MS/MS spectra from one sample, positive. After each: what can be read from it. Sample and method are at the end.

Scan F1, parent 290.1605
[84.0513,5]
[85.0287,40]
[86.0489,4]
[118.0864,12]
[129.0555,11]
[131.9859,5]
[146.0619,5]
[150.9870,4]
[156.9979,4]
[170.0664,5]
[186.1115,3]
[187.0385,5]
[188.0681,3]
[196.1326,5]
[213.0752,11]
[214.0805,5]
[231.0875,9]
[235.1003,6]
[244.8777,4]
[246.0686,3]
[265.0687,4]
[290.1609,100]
A weak lead: CAR 6:1;O2, C13H23NO6, [M+H]+. Confidence 0.56. Observed at 121 s.
Assigned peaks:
- m/z 290.1609 C13H24NO6+ (precursor)
- m/z 231.0875 C10H15O6+ (C3H9N lost)
- m/z 213.0752 C10H13O5+ (C3H11NO lost)
- m/z 170.0664 C4H12NO6+
- m/z 129.0555 C6H9O3+
- m/z 118.0864 C5H12NO2+
- m/z 85.0287 C4H5O2+

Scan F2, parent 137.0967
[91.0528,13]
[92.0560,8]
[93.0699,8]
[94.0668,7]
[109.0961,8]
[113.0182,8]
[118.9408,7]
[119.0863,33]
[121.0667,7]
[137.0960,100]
Composition C9H13O+; not identified further. May be an in-source fragment. Observed at 122 s.

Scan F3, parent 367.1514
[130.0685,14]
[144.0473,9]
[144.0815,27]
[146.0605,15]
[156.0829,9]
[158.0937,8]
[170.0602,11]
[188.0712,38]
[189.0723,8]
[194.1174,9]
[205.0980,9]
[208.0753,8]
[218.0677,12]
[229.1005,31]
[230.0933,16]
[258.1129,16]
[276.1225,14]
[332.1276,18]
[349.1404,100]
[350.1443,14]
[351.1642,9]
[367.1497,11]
Tentatively 1-beta-D-Glucopyranosyl-L-tryptophan, NC(Cc1cn(C2OC(CO)C(O)C(O)C2O)c2ccccc12)C(=O)O (C17H22N2O7, [M+H]+). A better scan would help confirm this. Confidence 0.51. Observed at 123 s.
Ranked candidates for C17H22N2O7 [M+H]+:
- 1-beta-D-Glucopyranosyl-L-tryptophan, NC(Cc1cn(C2OC(CO)C(O)C(O)C2O)c2ccccc12)C(=O)O: 0.51
- O=C(O)C(Cc1c[nH]c2ccccc12)NC1OC(CO)C(O)C(O)C1O: 0.06
- Tryptophan 2-C-mannoside, NC(Cc1c(C2OC(CO)C(O)C(O)C2O)[nH]c2ccccc12)C(=O)O: 0.05
- NC(Cc1c[nH]c2ccccc12)C(=O)OC1C(O)OC(CO)C(O)C1O: 0.05
- other: 0.33
Assigned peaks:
- m/z 367.1497 C17H23N2O7+ (precursor)
- m/z 349.1404 C17H21N2O6+ (H2O lost)
- m/z 276.1225 C15H18NO4+ (C2H5NO3 lost)
- m/z 258.1129 C15H16NO3+
- m/z 230.0933 C14H14O3+•
- m/z 208.0753 C14H10NO+
- m/z 205.0980 C11H13N2O2+
- m/z 194.1174 C11H16NO2+
- m/z 188.0712 C11H10NO2+
- m/z 170.0602 C11H8NO+
- m/z 146.0605 C9H8NO+
- m/z 144.0815 C10H10N+

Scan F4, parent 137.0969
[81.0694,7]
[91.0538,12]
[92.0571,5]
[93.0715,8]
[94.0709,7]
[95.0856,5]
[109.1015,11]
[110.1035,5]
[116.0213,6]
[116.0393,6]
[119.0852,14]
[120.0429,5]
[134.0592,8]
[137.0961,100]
Composition C9H13O+; not identified further. A better scan would help confirm this. Observed at 125 s.

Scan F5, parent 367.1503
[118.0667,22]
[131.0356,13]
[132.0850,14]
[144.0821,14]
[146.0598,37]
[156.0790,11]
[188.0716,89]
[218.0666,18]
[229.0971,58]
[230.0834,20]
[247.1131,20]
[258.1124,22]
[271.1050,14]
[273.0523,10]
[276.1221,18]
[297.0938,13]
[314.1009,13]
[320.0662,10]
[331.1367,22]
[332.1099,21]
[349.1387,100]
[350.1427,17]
Tentatively 1-beta-D-Glucopyranosyl-L-tryptophan, NC(Cc1cn(C2OC(CO)C(O)C(O)C2O)c2ccccc12)C(=O)O or a related isomer (C17H22N2O7, [M+H]+). Confidence 0.57. Observed at 125 s.
Ranked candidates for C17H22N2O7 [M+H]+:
- 1-beta-D-Glucopyranosyl-L-tryptophan, NC(Cc1cn(C2OC(CO)C(O)C(O)C2O)c2ccccc12)C(=O)O: 0.45
- O=C(O)C(Cc1c[nH]c2ccccc12)NCC(=O)C(O)C(O)C(O)CO: 0.14
- N-(1-Deoxy-1-fructosyl)tryptophan, O=C(O)C(Cc1c[nH]c2ccccc12)NCC1(O)OC(CO)C(O)C1O: 0.04
- other: 0.37
Assigned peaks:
- m/z 349.1387 C17H21N2O6+ (H2O lost)
- m/z 271.1050 C12H17NO6+•
- m/z 258.1124 C15H16NO3+
- m/z 230.0834 C16H10N2+•
- m/z 229.0971 C13H13N2O2+
- m/z 218.0666 C8H12NO6+
- m/z 188.0716 C11H10NO2+
- m/z 146.0598 C9H8NO+

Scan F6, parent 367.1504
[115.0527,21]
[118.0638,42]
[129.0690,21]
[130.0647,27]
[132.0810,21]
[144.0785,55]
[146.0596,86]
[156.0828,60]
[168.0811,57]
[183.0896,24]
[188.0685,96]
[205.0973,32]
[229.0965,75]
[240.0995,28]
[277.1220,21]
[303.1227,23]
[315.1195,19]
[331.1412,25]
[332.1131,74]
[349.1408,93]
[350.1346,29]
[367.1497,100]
Tentatively 1-beta-D-Glucopyranosyl-L-tryptophan, NC(Cc1cn(C2OC(CO)C(O)C(O)C2O)c2ccccc12)C(=O)O (C17H22N2O7, [M+H]+). Confidence 0.55. Observed at 126 s.
Ranked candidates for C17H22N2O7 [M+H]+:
- 1-beta-D-Glucopyranosyl-L-tryptophan, NC(Cc1cn(C2OC(CO)C(O)C(O)C2O)c2ccccc12)C(=O)O: 0.55
- O=C(O)C(Cc1c[nH]c2ccccc12)NC1OC(CO)C(O)C(O)C1O: 0.07
- Tryptophan 2-C-mannoside, NC(Cc1c(C2OC(CO)C(O)C(O)C2O)[nH]c2ccccc12)C(=O)O: 0.06
- NC(Cc1c[nH]c2ccccc12)C(=O)OC1C(O)OC(CO)C(O)C1O: 0.05
- other: 0.27
Assigned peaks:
- m/z 367.1497 C17H23N2O7+ (precursor)
- m/z 349.1408 C17H21N2O6+ (H2O lost)
- m/z 332.1131 C17H18NO6+ (H2O + NH3 lost)
- m/z 315.1195 C13H19N2O7+ (C4H4 lost)
- m/z 240.0995 C12H16O5+•
- m/z 229.0965 C13H13N2O2+
- m/z 205.0973 C11H13N2O2+
- m/z 183.0896 C9H13NO3+•
- m/z 168.0811 C12H10N+
- m/z 146.0596 C9H8NO+
- m/z 132.0810 C9H10N+
- m/z 130.0647 C9H8N+

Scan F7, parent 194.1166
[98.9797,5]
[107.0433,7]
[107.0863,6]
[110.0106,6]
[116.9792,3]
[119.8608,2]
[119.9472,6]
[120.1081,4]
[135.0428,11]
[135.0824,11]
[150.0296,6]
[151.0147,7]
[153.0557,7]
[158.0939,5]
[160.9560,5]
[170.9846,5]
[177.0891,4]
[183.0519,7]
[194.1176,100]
Precursor loses NH3 to 177.0891, C3H9N to 135.0428. Small ions: 107.0863 C8H11+. No confident formula. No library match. Observed at 127 s.

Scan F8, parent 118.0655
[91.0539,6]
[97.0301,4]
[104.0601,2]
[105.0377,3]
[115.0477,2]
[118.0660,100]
Composition C8H8N+; not identified further. May be an in-source fragment. Observed at 129 s.

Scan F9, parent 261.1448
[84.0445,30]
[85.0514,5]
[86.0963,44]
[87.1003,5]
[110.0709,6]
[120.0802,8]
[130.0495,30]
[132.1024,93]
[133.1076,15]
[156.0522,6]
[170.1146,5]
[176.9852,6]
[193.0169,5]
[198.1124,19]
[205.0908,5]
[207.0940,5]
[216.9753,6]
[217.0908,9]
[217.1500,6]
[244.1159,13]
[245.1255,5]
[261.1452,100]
Tentatively gamma-Glutamylleucine, CC(C)CC(NC(=O)CCC(N)C(=O)O)C(=O)O or a related isomer (C11H20N2O5, [M+H]+). Likely class: Carboxylic acids and derivatives. Confidence 0.52. Observed at 132 s.
Ranked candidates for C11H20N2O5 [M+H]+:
- gamma-Glutamylleucine, CC(C)CC(NC(=O)CCC(N)C(=O)O)C(=O)O: 0.44
- gamma-Glu-Ile, CCC(C)C(NC(=O)CCC(N)C(=O)O)C(=O)O: 0.28
- 2-[[(4S)-4-amino-4-carboxybutanoyl]amino]hexanoic acid, CCCCC(NC(=O)CCC(N)C(=O)O)C(=O)O: 0.04
- other: 0.24
Assigned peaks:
- m/z 261.1452 C11H21N2O5+ (precursor)
- m/z 198.1124 C10H16NO3+ (CH5NO2 lost)
- m/z 132.1024 C6H14NO2+
- m/z 130.0495 C5H8NO3+
- m/z 120.0802 C8H10N+
- m/z 86.0963 C5H12N+
- m/z 84.0445 C4H6NO+

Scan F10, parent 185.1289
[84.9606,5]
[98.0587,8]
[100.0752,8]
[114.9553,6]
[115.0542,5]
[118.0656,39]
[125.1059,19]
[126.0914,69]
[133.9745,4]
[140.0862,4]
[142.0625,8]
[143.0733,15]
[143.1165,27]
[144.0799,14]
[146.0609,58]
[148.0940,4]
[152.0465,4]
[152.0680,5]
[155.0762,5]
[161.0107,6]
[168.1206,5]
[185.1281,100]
Tentatively N-[3-(2-oxopyrrolidin-1-yl)propyl]acetamide, CC(=O)NCCCN1CCCC1=O (C9H16N2O2, [M+H]+). Observed at 132 s.

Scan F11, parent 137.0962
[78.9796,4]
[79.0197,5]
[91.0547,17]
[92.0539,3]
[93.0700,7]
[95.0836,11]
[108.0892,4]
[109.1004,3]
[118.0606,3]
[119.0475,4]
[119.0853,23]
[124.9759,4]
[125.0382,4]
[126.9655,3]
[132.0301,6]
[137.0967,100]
Composition C9H13O+; not identified further. A better scan would help confirm this. Observed at 133 s.

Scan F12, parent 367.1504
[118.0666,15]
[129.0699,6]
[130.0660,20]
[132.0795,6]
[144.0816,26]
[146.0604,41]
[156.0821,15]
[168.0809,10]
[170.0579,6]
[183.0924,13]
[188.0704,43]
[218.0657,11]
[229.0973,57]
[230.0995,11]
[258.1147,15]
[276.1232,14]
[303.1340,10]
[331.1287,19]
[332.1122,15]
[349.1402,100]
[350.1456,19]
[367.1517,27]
[M+H]+ of C17H22N2O7; probably 1-beta-D-Glucopyranosyl-L-tryptophan, NC(Cc1cn(C2OC(CO)C(O)C(O)C2O)c2ccccc12)C(=O)O or a near isomer. Confidence 0.83. Observed at 134 s.
Ranked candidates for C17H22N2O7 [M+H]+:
- Tryptophan 2-C-mannoside, NC(Cc1c(C2OC(CO)C(O)C(O)C2O)[nH]c2ccccc12)C(=O)O: 0.30
- 1-beta-D-Glucopyranosyl-L-tryptophan, NC(Cc1cn(C2OC(CO)C(O)C(O)C2O)c2ccccc12)C(=O)O: 0.22
- O=C(O)C1Cc2c([nH]c3ccccc23)C(C(O)C(O)C(O)C(O)CO)N1: 0.03
- other: 0.45
Assigned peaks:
- m/z 367.1517 C17H23N2O7+ (precursor)
- m/z 349.1402 C17H21N2O6+ (H2O lost)
- m/z 332.1122 C17H18NO6+ (H2O + NH3 lost)
- m/z 331.1287 C17H19N2O5+ (2 H2O lost)
- m/z 303.1340 C16H19N2O4+ (CH2O2 + H2O lost)
- m/z 276.1232 C15H18NO4+ (C2H5NO3 lost)
- m/z 229.0973 C13H13N2O2+
- m/z 218.0657 C8H12NO6+
- m/z 188.0704 C11H10NO2+
- m/z 183.0924 C12H11N2+
- m/z 168.0809 C12H10N+
- m/z 156.0821 C11H10N+
- m/z 146.0604 C9H8NO+
- m/z 144.0816 C10H10N+
- m/z 130.0660 C9H8N+
- m/z 129.0699 C10H9+

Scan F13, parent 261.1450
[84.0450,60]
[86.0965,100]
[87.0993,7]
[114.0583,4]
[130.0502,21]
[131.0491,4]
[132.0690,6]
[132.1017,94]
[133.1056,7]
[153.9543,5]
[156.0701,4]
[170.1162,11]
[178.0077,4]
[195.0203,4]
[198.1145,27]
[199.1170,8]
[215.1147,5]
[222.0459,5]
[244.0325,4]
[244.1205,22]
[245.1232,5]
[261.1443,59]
Tentatively gamma-Glutamylleucine, CC(C)CC(NC(=O)CCC(N)C(=O)O)C(=O)O or a related isomer (C11H20N2O5, [M+H]+). Likely class: Carboxylic acids and derivatives. Confidence 0.55. Observed at 134 s.
Ranked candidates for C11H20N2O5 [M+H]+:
- gamma-Glutamylleucine, CC(C)CC(NC(=O)CCC(N)C(=O)O)C(=O)O: 0.55
- gamma-Glu-Ile, CCC(C)C(NC(=O)CCC(N)C(=O)O)C(=O)O: 0.15
- 2-[[(4S)-4-amino-4-carboxybutanoyl]amino]hexanoic acid, CCCCC(NC(=O)CCC(N)C(=O)O)C(=O)O: 0.08
- other: 0.22
Assigned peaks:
- m/z 261.1443 C11H21N2O5+ (precursor)
- m/z 132.1017 C6H14NO2+
- m/z 130.0502 C5H8NO3+
- m/z 86.0965 C5H12N+
- m/z 84.0450 C4H6NO+

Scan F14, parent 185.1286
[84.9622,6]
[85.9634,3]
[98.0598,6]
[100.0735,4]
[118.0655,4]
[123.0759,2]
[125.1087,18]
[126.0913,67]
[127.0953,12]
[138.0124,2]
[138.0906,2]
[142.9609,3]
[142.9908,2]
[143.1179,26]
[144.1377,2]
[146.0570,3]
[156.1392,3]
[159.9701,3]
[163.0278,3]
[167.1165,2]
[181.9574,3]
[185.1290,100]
Tentatively N-[3-(2-oxopyrrolidin-1-yl)propyl]acetamide, CC(=O)NCCCN1CCCC1=O (C9H16N2O2, [M+H]+). A better scan would help confirm this. Confidence 0.61. Observed at 134 s.
Ranked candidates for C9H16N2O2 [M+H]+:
- N-[3-(2-oxopyrrolidin-1-yl)propyl]acetamide, CC(=O)NCCCN1CCCC1=O: 0.61
- other: 0.39
Assigned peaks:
- m/z 185.1290 C9H17N2O2+ (precursor)
- m/z 143.1179 C7H15N2O+ (C2H2O lost)
- m/z 126.0913 C7H12NO+ (C2H5NO lost)
- m/z 118.0655 C8H8N+ (CH9NO2 lost)
- m/z 98.0598 C5H8NO+ (C4H9NO lost)

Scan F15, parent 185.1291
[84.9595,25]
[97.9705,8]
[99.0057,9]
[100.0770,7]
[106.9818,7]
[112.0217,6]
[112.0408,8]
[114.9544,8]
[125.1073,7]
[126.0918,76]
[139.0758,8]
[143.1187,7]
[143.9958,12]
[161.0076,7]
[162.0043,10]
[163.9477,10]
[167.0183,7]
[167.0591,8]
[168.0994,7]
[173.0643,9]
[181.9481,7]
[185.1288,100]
Likely formula C9H16N2O2 ([M+H]+, ion C9H17N2O2+). Observed at 135 s.

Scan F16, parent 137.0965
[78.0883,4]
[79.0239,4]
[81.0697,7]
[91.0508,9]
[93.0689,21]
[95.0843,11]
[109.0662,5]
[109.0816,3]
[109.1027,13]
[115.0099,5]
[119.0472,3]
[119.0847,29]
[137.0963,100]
Composition C9H13O+; not identified further. May be an in-source fragment. Observed at 135 s.

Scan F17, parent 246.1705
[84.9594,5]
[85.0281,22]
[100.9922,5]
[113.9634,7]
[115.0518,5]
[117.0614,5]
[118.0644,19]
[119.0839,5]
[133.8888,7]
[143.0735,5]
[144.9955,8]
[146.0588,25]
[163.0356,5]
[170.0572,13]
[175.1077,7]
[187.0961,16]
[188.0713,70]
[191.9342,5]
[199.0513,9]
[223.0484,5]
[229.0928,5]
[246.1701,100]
Best ion formula, uncertain: C12H24NO4+. Observed at 136 s.

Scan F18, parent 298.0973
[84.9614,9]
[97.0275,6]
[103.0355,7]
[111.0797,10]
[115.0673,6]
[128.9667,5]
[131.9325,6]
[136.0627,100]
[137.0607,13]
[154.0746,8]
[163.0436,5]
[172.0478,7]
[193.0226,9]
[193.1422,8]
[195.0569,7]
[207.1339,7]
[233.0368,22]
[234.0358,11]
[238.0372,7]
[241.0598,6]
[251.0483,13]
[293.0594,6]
Tentatively 5'-methylthioadenosine, CSCC1OC(n2cnc3c(N)ncnc32)C(O)C1O or a related isomer (C11H15N5O3S, [M+H]+). Confidence 0.56. Observed at 137 s.
Ranked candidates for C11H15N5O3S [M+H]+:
- 5'-methylthioadenosine, CSCC1OC(n2cnc3c(N)ncnc32)C(O)C1O: 0.11
- other: 0.89
Assigned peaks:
- m/z 233.0368 C9H7N5OS+•
- m/z 163.0436 C6H11O3S+
- m/z 137.0607 C8H9O2+
- m/z 136.0627 C5H6N5+

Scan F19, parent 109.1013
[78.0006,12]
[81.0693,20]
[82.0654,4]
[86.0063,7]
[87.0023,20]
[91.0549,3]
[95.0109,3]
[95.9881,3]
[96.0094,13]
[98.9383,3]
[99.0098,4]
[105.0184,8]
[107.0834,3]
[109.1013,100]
Composition C8H13+; not identified further. May be an in-source fragment. Observed at 139 s.

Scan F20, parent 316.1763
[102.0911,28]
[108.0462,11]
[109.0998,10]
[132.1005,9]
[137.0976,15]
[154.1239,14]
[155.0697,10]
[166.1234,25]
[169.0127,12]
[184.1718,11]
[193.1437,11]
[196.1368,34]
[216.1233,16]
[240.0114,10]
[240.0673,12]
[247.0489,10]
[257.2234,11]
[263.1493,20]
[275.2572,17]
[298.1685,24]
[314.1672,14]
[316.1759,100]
Best ion formula, uncertain: C15H26NO6+. Observed at 141 s.

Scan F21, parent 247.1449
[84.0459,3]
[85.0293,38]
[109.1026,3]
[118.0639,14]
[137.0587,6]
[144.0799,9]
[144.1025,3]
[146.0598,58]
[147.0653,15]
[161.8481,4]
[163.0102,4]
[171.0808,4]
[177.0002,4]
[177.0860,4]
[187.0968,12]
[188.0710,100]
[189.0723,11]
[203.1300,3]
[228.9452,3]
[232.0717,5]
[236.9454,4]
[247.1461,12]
Composition C14H19N2O2+; not identified further. A better scan would help confirm this. Confidence 0.95. Observed at 143 s.
Assigned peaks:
- m/z 247.1461 C14H19N2O2+ (precursor)
- m/z 188.0710 C11H10NO2+ (C3H9N lost)
- m/z 146.0598 C9H8NO+
- m/z 85.0293 C4H5O2+

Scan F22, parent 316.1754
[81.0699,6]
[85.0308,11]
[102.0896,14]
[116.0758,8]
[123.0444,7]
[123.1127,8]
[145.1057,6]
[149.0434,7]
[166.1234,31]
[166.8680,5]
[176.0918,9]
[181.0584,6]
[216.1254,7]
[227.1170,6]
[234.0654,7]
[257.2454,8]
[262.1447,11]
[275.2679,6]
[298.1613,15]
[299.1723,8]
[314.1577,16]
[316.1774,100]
Composition C15H26NO6+; not identified further. A better scan would help confirm this. Observed at 143 s.

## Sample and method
Organism or sample type: Homo sapiens
Instrument: maXis 4G
Study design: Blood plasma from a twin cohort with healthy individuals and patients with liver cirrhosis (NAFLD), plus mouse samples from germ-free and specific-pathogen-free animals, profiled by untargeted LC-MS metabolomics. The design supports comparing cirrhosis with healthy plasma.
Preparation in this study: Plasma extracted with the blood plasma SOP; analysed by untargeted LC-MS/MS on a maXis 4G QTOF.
Clinical group: healthy
Material: blood plasma
Title: Nobel twin study blood plasma
Tags: blood, serum, twins, NAFLD, Cirrhosis
MassIVE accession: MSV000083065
